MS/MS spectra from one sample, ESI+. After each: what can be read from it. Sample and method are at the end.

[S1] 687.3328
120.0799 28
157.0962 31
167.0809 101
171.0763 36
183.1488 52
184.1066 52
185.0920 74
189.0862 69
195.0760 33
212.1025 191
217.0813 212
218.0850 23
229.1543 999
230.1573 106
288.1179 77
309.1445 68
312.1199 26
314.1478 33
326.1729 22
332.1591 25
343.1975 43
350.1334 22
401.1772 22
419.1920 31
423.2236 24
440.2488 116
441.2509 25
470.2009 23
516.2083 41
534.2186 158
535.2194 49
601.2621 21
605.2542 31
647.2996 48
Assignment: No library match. No confident formula. Eluted at 3.9 min.

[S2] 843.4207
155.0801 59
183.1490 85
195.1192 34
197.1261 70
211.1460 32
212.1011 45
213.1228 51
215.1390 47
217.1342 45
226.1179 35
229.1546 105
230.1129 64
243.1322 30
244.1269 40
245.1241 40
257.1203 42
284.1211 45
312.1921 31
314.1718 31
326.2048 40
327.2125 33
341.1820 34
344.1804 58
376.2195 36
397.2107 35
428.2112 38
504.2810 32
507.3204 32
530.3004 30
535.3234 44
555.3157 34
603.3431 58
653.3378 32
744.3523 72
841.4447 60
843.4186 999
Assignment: Likely formula C38H60N8O12 ([M+Na]+, ion C38H60N8NaO12+). Another ion of the same compound would help confirm this. Estimated probability 0.75. Eluted at 3.8 min.
Annotated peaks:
  217.1342 C13H17N2O+
  843.4186 C38H60N8NaO12+ (precursor)

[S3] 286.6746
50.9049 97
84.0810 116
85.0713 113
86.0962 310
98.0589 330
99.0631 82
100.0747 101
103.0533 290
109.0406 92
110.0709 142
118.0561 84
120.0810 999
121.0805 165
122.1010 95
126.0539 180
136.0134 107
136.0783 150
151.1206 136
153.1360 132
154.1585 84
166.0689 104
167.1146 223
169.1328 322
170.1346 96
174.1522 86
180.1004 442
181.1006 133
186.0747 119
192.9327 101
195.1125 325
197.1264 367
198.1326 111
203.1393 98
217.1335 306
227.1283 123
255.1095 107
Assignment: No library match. No confident formula. Low-mass fragments fit 86.0962 C5H12N+, 84.0810 C5H10N+. Commonly read as 86.0962 (leucine or isoleucine immonium), though other structures fit. Eluted at 4.0 min.

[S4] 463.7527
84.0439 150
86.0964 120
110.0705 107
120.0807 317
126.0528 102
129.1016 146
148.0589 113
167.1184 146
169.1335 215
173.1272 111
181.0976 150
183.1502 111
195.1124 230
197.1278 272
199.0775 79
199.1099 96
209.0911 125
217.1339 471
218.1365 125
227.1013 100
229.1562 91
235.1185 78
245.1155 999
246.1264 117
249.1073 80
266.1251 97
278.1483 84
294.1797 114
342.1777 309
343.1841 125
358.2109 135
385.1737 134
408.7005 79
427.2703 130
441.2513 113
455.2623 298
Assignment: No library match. No confident formula. Low-mass fragments fit 86.0964 C5H12N+. Eluted at 3.8 min.

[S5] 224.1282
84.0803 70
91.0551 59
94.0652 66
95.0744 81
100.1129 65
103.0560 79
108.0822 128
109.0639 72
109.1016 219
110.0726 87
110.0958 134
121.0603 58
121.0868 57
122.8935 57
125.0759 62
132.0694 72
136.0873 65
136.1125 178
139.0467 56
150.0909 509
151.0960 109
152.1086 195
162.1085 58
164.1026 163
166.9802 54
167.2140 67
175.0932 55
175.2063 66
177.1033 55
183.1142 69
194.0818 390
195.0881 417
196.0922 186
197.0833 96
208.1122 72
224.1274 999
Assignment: Tentative composition C12H18NO3+. Estimated probability 0.81. Eluted at 4.1 min.
Annotated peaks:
  84.0803 C5H10N+
  91.0551 C7H7+
  94.0652 C6H8N+
  100.1129 C6H14N+
  103.0560 C8H7+
  108.0822 C7H10N+
  109.0639 C7H9O+
  109.1016 C8H13+
  110.0958 C7H12N+
  121.0868 C5H13O3+
  136.1125 C9H14N+
  150.0909 C9H12NO+
  152.1086 C9H14NO+
  194.0818 C10H12NO3+
  224.1274 C12H18NO3+ (precursor)

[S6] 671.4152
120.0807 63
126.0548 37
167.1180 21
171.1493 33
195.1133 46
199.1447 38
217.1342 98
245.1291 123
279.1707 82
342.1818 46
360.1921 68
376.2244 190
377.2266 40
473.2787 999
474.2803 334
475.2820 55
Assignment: Tentatively CC(C)CC(NC(=O)C(Cc1ccccc1)NC(=O)C1CCCN1C(=O)C1CCCN1C(=O)C(NC(=O)C(N)C(C)C)C(C)C)C(=O)O or a related isomer (C35H54N6O7, [M+H]+). Likely class: Polypeptides. Estimated probability 0.58. Eluted at 4.1 min.
Annotated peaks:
  120.0807 C8H10N+
  195.1133 C10H15N2O2+
  217.1342 C13H17N2O+
  245.1291 C14H17N2O2+
  279.1707 C15H23N2O3+
  473.2787 C25H37N4O5+
Possible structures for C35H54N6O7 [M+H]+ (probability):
  CC(C)CC(NC(=O)C(Cc1ccccc1)NC(=O)C1CCCN1C(=O)C1CCCN1C(=O)C(NC(=O)C(N)C(C)C)C(C)C)C(=O)O, p=58%
  CCC(C)C(NC(=O)C(Cc1ccccc1)NC(=O)C1CCCN1C(=O)C1CCCN1C(=O)C(NC(=O)C(N)C(C)C)C(C)C)C(=O)O (in silico), p=5%
  not listed, p=37%

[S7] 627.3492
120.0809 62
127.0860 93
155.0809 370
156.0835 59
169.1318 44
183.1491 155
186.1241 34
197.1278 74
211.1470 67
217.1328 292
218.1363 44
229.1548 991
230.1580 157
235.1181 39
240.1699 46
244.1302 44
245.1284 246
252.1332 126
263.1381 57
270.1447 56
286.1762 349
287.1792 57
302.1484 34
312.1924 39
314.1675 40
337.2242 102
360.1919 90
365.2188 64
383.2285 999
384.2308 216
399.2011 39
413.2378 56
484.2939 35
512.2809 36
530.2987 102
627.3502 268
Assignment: Tentatively Isoleucine, L-prolyl-phenylalanyl-prolylglycyl-prolyl-, CCC(C)C(NC(=O)C1CCCN1C(=O)CNC(=O)C1CCCN1C(=O)C(Cc1ccccc1)NC(=O)C1CCCN1)C(=O)O or a related isomer (C32H46N6O7, [M+H]+). Likely class: Polypeptides. Estimated probability 0.70. Eluted at 3.7 min.
Annotated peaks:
  120.0809 C8H10N+
  127.0860 C6H11N2O+
  155.0809 C7H11N2O2+
  183.1491 C10H19N2O+
  197.1278 C10H17N2O2+
  211.1470 C16H19+
  217.1328 C13H17N2O+
  229.1548 C11H21N2O3+
  240.1699 C12H22N3O2+
  244.1302 C10H18N3O4+
  245.1284 C14H17N2O2+
  270.1447 C12H20N3O4+
  286.1762 C13H24N3O4+
  413.2378 C19H33N4O6+
  530.2987 C27H40N5O6+
  627.3502 C32H47N6O7+ (precursor)
Possible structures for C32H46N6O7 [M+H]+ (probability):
  Isoleucine, L-prolyl-phenylalanyl-prolylglycyl-prolyl-, CCC(C)C(NC(=O)C1CCCN1C(=O)CNC(=O)C1CCCN1C(=O)C(Cc1ccccc1)NC(=O)C1CCCN1)C(=O)O, p=70%
  CC(C)CC(NC(=O)C1CCCN1C(=O)CNC(=O)C1CCCN1C(=O)C(Cc1ccccc1)NC(=O)C1CCCN1)C(=O)O (in silico), p=3%
  not listed, p=27%

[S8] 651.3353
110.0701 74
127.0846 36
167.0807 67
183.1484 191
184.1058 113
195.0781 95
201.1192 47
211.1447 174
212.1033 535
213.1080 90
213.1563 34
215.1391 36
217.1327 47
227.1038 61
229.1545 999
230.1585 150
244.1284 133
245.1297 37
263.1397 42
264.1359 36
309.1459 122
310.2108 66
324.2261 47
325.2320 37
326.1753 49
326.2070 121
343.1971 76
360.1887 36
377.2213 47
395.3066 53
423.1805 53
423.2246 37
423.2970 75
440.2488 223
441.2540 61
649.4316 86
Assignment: Tentative composition C30H47N6O10+. This scan alone may not settle the call. Estimated probability 0.73. Eluted at 4.1 min.
Annotated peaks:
  110.0701 C5H8N3+
  167.0807 C8H11N2O2+
  183.1484 C10H19N2O+
  195.0781 C9H11N2O3+
  211.1447 C11H19N2O2+
  212.1033 C9H14N3O3+
  217.1327 C13H17N2O+
  229.1545 C11H21N2O3+
  244.1284 C10H18N3O4+
  263.1397 C14H19N2O3+
  326.1753 C20H24NO3+

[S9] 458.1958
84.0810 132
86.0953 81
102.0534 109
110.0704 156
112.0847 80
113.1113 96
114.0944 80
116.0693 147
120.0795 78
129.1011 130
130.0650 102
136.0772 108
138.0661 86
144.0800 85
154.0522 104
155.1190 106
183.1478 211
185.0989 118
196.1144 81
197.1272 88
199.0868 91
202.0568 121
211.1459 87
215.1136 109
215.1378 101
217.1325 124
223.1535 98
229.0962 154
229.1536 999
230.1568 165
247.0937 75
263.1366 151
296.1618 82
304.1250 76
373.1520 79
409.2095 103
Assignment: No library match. No confident formula. Low-mass fragments fit 116.0693 C5H10NO2+, 102.0534 C4H8NO2+, 86.0953 C5H12N+, 84.0810 C5H10N+. Eluted at 4.0 min.

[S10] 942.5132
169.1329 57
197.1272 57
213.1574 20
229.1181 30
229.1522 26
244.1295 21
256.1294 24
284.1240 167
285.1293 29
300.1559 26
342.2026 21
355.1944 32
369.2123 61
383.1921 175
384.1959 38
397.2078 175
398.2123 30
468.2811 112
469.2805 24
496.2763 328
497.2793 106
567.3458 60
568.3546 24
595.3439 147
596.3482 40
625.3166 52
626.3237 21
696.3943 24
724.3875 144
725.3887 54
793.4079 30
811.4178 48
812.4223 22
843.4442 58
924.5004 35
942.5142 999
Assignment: Likely formula C42H71N9O15 ([M+H]+, ion C42H72N9O15+). Estimated probability 0.77. Eluted at 3.7 min.
Annotated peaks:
  169.1329 C9H17N2O+
  924.5004 C42H70N9O14+
  942.5142 C42H72N9O15+ (precursor)

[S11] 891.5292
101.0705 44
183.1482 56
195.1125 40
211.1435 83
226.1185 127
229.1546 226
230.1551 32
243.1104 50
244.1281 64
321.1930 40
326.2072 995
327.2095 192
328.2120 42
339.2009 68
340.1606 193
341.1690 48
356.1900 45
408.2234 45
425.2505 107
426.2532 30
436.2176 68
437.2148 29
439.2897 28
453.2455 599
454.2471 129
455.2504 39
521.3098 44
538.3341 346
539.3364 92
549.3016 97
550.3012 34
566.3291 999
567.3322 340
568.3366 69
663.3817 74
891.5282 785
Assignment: Tentatively CCC(C)C(NC(=O)C(CC(N)=O)NC(=O)C(CCC(N)=O)NC(=O)C1CCCN1C(=O)C(N)CC(C)C)C(=O)N1CCCC1C(=O)N1CCCC1C(=O)NC(CC(C)C)C(=O)O or a related isomer (C42H70N10O11, [M+H]+). Estimated probability 0.51. Eluted at 3.7 min.
Annotated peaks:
  101.0705 C4H9N2O+
  183.1482 C10H19N2O+
  891.5282 C42H71N10O11+ (precursor)
Possible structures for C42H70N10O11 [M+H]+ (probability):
  CCC(C)C(NC(=O)C(CC(N)=O)NC(=O)C(CCC(N)=O)NC(=O)C1CCCN1C(=O)C(N)CC(C)C)C(=O)N1CCCC1C(=O)N1CCCC1C(=O)NC(CC(C)C)C(=O)O, p=13%
  not listed, p=87%

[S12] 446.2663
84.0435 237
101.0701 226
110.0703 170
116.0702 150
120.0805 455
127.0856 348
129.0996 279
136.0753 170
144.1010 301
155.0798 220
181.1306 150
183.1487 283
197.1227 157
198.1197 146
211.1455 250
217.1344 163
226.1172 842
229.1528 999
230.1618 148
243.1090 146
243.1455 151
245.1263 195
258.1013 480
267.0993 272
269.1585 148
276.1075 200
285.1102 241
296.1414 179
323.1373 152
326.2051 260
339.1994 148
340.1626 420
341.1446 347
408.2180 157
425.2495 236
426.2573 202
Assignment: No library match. No confident formula. Losses from the precursor: HF to 426.2573. Low-mass fragments fit 116.0702 C5H10NO2+, 101.0701 C4H9N2O+. Eluted at 3.9 min.

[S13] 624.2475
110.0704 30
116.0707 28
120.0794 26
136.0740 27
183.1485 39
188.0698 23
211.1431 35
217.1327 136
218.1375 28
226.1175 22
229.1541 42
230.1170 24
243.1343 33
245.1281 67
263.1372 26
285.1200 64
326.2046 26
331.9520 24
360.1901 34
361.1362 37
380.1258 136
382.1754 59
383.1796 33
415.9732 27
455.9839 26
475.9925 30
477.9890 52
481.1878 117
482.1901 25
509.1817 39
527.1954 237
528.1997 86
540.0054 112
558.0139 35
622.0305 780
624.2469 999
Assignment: Likely formula C29H39N5O7S ([M+Na]+, ion C29H39N5NaO7S+). Eluted at 4.1 min.

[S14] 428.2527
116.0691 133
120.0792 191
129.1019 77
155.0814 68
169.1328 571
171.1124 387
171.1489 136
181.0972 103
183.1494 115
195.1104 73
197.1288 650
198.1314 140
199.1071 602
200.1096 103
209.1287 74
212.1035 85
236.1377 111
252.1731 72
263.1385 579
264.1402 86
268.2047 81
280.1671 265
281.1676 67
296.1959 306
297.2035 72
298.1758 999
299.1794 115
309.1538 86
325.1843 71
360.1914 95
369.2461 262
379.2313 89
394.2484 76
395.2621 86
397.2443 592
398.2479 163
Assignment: Tentative composition C19H34N5O6+. This spectrum alone may not be enough to confirm it. Estimated probability 0.57. Eluted at 4.0 min.
Annotated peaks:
  120.0792 C8H10N+
  129.1019 C6H13N2O+
  155.0814 C7H11N2O2+
  169.1328 C9H17N2O+
  171.1124 C8H15N2O2+
  171.1489 C9H19N2O+
  181.0972 C9H13N2O2+
  183.1494 C10H19N2O+
  197.1288 C10H17N2O2+
  199.1071 C9H15N2O3+
  209.1287 C11H17N2O2+
  212.1035 C9H14N3O3+
  263.1385 C14H19N2O3+
  268.2047 C14H26N3O2+
  280.1671 C14H22N3O3+
  309.1538 C14H21N4O4+
  325.1843 C15H25N4O4+
  369.2461 C18H33N4O4+

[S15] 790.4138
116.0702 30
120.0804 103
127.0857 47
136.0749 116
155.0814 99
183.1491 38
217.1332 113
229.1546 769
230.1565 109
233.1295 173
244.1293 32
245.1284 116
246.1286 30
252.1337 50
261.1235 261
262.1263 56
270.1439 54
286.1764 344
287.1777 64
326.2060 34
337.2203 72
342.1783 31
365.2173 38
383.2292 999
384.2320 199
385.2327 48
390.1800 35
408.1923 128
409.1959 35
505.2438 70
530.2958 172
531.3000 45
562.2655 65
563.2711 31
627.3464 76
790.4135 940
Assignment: Likely CCC(C)C(NC(=O)C1CCCN1C(=O)CNC(=O)C1CCCN1C(=O)C(Cc1ccccc1)NC(=O)C1CCCN1C(=O)C(N)Cc1ccc(O)cc1)C(=O)O or a close isomer (C41H55N7O9, [M+H]+). Estimated probability 0.72. Eluted at 4.0 min.
Annotated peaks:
  120.0804 C8H10N+
  127.0857 C6H11N2O+
  136.0749 C8H10NO+
  155.0814 C7H11N2O2+
  217.1332 C13H17N2O+
  229.1546 C11H21N2O3+
  233.1295 C13H17N2O2+
  245.1284 C14H17N2O2+
  252.1337 C12H18N3O3+
  261.1235 C14H17N2O3+
  790.4135 C41H56N7O9+ (precursor)
Possible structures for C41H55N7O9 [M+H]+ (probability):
  CCC(C)C(NC(=O)C1CCCN1C(=O)CNC(=O)C1CCCN1C(=O)C(Cc1ccccc1)NC(=O)C1CCCN1C(=O)C(N)Cc1ccc(O)cc1)C(=O)O, p=72%
  not listed, p=28%

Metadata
Source given for the study: environmental samples
Acquired on: maXis
Preparation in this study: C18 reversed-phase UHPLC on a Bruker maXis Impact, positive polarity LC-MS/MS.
Setting: cave
Material: bacterial isolate
Project: Cave Bacteria Metabolic Profiling
